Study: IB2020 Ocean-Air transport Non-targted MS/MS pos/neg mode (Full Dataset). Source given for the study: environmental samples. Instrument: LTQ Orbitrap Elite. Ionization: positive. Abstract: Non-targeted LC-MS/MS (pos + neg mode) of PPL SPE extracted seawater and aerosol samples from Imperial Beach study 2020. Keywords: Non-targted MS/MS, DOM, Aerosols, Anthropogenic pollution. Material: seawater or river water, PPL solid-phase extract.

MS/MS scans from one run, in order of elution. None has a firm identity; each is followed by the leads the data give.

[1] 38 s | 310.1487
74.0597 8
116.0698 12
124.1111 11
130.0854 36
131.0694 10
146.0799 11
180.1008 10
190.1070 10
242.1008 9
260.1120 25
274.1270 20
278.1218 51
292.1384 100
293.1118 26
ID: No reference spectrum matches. Formula: undetermined. Neutral losses: H2O to 292.1384, CH4O to 278.1218, 2 H2O to 274.1270, C6H12O6 to 130.0854. By mass alone: 146.0799 C6H12NO3+, 131.0694 C6H11O3+, 130.0854 C6H12NO2+, 116.0698 C5H10NO2+, 74.0597 C3H8NO+.

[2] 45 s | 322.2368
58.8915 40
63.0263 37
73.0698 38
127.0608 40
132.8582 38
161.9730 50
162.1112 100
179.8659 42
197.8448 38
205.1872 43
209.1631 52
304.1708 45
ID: Tentative composition C19H32NO3+.

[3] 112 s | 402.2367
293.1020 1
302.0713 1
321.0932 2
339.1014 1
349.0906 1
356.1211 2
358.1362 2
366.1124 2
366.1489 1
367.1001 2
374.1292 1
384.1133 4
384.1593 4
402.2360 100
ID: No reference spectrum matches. Formula: undetermined.

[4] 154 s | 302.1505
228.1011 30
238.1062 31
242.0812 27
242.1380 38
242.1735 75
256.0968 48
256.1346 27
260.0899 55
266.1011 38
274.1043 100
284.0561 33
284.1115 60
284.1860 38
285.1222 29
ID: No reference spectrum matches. Formula: undetermined. Neutral losses: NH3 to 285.1222.

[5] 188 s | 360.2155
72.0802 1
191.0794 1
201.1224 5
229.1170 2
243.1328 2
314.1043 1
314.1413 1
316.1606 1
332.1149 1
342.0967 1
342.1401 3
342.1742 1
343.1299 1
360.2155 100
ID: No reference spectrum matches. Formula: undetermined. By mass alone: 72.0802 C4H10N+.

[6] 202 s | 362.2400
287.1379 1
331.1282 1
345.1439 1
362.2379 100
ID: Tentative composition C18H33N3NaO3+. This ion alone may not settle the call.

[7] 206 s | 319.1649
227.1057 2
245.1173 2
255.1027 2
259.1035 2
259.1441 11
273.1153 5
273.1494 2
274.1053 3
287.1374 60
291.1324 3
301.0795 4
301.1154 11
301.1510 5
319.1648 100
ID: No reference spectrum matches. Tentative formulas, best first: C17H23N2O4+ (score 0.57, explains 44%). Top candidate: [M+H]+ of C17H22N2O4. If C17H23N2O4+: fragment formulas: 291.1324 C15H19N2O4+, 287.1374 C16H19N2O3+, 274.1053 C15H16NO4+. Neutral losses: CH4O to 287.1374, C2H4O2 to 259.1441.

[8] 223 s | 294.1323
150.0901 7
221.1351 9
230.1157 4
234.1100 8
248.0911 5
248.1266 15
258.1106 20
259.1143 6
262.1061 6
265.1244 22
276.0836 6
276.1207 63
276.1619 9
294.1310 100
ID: C15H20NO5+; most likely C15H19NO5 as [M+H]+. No structure assigned.
Peak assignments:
- m/z 150.0901 C9H12NO+ (C6H8O4 lost)
- m/z 230.1157 C14H16NO2+ (CH2O2 + H2O lost)
- m/z 234.1100 C13H16NO3+ (C2H4O2 lost)
- m/z 248.1266 C14H18NO3+ (CH2O2 lost)
- m/z 258.1106 C15H16NO3+ (2 H2O lost)
- m/z 262.1061 C14H16NO4+ (CH4O lost)
- m/z 276.1207 C15H18NO4+ (H2O lost)
- m/z 294.1310 C15H20NO5+ (precursor)

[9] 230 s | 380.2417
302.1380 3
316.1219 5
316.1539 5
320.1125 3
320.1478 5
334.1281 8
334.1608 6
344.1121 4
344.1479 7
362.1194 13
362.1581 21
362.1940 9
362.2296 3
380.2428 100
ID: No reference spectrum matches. Formula: undetermined. Neutral losses: H2O to 362.2296.

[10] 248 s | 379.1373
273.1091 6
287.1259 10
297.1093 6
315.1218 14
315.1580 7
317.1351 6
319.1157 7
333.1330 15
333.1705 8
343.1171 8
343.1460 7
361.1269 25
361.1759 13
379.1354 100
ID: The ion is C19H23O8+.

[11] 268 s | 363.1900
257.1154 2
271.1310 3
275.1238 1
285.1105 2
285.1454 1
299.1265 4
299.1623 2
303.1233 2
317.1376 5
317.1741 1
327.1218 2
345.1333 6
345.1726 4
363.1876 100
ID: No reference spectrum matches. Formula: undetermined.

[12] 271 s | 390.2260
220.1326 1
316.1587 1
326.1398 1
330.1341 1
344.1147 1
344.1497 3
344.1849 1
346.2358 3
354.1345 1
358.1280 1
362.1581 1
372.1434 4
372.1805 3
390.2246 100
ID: Likely calcium adduct ion: CaC16H36N3O5+.

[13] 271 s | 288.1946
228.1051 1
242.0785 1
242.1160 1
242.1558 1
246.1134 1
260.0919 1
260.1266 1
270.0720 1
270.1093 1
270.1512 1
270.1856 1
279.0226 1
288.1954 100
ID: Tentative composition C18H26NO2+.

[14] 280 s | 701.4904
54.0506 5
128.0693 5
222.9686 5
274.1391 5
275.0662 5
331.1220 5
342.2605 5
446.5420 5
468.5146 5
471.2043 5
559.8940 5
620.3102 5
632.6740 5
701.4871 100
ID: Tentative composition C36H66N6NaO6+. This ion alone may not settle the call.

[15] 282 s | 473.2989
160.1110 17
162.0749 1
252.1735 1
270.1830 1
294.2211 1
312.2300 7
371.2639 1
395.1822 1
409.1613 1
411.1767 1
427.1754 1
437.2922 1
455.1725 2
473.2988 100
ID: C27H41N2O5+; most likely C27H40N2O5 as [M+H]+. No structure assigned.
Peak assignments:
- m/z 160.1110 C11H14N+
- m/z 162.0749 C6H12NO4+
- m/z 270.1830 C18H24NO+
- m/z 312.2300 C21H30NO+ (C6H11NO4 lost)
- m/z 473.2988 C27H41N2O5+ (precursor)
Candidates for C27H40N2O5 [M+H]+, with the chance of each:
- CC(=O)C1CCC2C3CCC4=CC(=NOCC(=O)NCCCC(=O)O)CCC4(C)C3CCC12C (in silico) 0.10
- COC(=O)C(C)NC(=O)CON=C1C=C2CCC3C(CCC4(C)C(C(C)=O)CCC34)C2(C)CC1 (in silico) 0.05
- CC(=O)C1CCC2C3CCC4=CC(=NOC(=O)C(NC(=O)O)C(C)C)CCC4(C)C3CCC12C 0.04
- not listed 0.81

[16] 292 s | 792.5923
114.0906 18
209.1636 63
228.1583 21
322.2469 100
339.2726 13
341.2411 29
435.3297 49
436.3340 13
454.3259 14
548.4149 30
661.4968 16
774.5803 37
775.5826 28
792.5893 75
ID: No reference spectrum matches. Formula: undetermined. Neutral losses: H2O to 774.5803. By mass alone: 114.0906 C6H12NO+.

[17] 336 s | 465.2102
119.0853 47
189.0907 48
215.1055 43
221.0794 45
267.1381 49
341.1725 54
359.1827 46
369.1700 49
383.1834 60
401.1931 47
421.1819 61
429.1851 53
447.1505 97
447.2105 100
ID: Tentative composition C24H33O9+.
Peak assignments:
- m/z 119.0853 C9H11+
- m/z 215.1055 C14H15O2+
- m/z 221.0794 C12H13O4+
- m/z 341.1725 C21H25O4+ (C3H8O5 lost)
- m/z 359.1827 C21H27O5+ (C3H6O4 lost)
- m/z 383.1834 C23H27O5+ (CH6O4 lost)
- m/z 401.1931 C23H29O6+ (CH2O2 + H2O lost)
- m/z 421.1819 C22H29O8+ (C2H4O lost)

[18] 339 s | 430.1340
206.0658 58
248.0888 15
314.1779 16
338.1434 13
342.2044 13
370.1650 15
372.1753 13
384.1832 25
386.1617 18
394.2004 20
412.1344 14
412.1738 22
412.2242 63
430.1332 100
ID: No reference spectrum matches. Formula: undetermined.

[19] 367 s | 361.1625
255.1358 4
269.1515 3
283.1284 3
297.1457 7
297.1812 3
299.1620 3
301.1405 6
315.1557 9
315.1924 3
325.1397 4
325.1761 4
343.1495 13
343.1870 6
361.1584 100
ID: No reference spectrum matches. Tentative formulas, best first: C15H26ClN4O4+ (score 0.13, explains 77%). Neutral losses: 2 H2O to 325.1397, CH2O2 to 315.1557, C2H4O2 to 301.1405, CH2O2 + H2O to 297.1457.

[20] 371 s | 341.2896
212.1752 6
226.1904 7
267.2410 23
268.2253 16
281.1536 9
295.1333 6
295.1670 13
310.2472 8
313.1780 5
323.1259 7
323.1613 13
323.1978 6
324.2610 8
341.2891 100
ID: The ion is C18H37N4O2+. This scan alone may not settle the call.

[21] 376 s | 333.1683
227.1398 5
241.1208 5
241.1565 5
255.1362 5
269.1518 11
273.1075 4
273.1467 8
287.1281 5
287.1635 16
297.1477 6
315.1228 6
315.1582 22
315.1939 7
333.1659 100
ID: The ion is C19H25O5+.

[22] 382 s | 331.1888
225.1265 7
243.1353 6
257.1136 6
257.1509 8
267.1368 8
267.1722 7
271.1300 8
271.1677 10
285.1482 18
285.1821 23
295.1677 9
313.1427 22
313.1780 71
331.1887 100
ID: Tentative composition C20H27O4+. Possibly formed in the source.
Peak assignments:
- m/z 225.1265 C16H17O+ (C4H10O3 lost)
- m/z 243.1353 C16H19O2+ (C4H8O2 lost)
- m/z 257.1509 C17H21O2+ (C3H6O2 lost)
- m/z 267.1368 C18H19O2+ (C2H8O2 lost)
- m/z 267.1722 C19H23O+ (CH2O2 + H2O lost)
- m/z 271.1300 C17H19O3+ (C3H8O lost)
- m/z 271.1677 C18H23O2+ (C2H4O2 lost)
- m/z 285.1821 C19H25O2+ (CH2O2 lost)
- m/z 295.1677 C20H23O2+ (2 H2O lost)
- m/z 313.1780 C20H25O3+ (H2O lost)
- m/z 331.1887 C20H27O4+ (precursor)

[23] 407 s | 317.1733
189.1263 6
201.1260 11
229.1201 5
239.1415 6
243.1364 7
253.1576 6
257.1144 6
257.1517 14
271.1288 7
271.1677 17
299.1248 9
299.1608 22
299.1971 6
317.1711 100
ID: C19H25O4+; most likely C19H24O4 as [M+H]+. No structure assigned.
Peak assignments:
- m/z 189.1263 C13H17O+ (C6H8O3 lost)
- m/z 201.1260 C14H17O+ (C5H8O3 lost)
- m/z 229.1201 C15H17O2+ (C4H8O2 lost)
- m/z 239.1415 C17H19O+ (C2H6O3 lost)
- m/z 243.1364 C16H19O2+ (C3H6O2 lost)
- m/z 253.1576 C18H21O+ (CH2O2 + H2O lost)
- m/z 257.1517 C17H21O2+ (C2H4O2 lost)
- m/z 271.1677 C18H23O2+ (CH2O2 lost)
- m/z 317.1711 C19H25O4+ (precursor)

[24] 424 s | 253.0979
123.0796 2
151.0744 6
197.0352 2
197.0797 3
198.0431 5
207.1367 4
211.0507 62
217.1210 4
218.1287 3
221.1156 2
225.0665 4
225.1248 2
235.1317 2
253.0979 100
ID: Tentative composition C14H18ClO2+.
Peak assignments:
- m/z 151.0744 C9H11O2+ (C5H7Cl lost)
- m/z 211.0507 C11H12ClO2+ (C3H6 lost)
- m/z 217.1210 C14H17O2+ (HCl lost)
- m/z 225.0665 C12H14ClO2+ (C2H4 lost)
- m/z 253.0979 C14H18ClO2+ (precursor)

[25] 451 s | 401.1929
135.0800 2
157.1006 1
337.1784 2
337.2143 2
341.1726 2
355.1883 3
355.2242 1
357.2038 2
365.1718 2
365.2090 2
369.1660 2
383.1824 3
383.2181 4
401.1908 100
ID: Reads as metal adduct ion.

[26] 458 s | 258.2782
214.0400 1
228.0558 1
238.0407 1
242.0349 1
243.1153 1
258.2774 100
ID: The ion is C16H36NO+. This scan alone may not settle the call.

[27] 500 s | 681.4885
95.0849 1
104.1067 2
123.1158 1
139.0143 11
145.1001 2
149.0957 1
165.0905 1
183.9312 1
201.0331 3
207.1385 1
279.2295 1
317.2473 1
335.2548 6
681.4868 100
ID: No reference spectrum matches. Formula: undetermined. By mass alone: 149.0957 C10H13O+, 145.1001 C11H13+, 123.1158 C9H15+, 104.1067 C5H14NO+, 95.0849 C7H11+.

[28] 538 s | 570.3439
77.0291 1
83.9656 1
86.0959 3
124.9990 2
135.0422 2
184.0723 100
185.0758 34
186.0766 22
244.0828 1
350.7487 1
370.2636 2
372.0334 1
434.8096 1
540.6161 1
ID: Likely the lipid LPC 22:6 (C30H50NO7P, [M+H]+). What was isolated is the M+2 isotope of that ion.

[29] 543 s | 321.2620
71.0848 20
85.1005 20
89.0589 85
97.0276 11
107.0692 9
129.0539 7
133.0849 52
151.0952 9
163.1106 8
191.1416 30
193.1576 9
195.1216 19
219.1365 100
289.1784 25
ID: The ion is C17H37O5+. Class: Organooxygen compounds.
Peak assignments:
- m/z 71.0848 C5H11+
- m/z 85.1005 C6H13+
- m/z 97.0276 C5H5O2+
- m/z 107.0692 C4H11O3+
- m/z 129.0539 C6H9O3+ (C11H28O2 lost)
- m/z 151.0952 C6H15O4+ (C11H22O lost)
- m/z 163.1106 C11H15O+ (C6H22O4 lost)
- m/z 195.1216 C8H19O5+ (C9H18 lost)
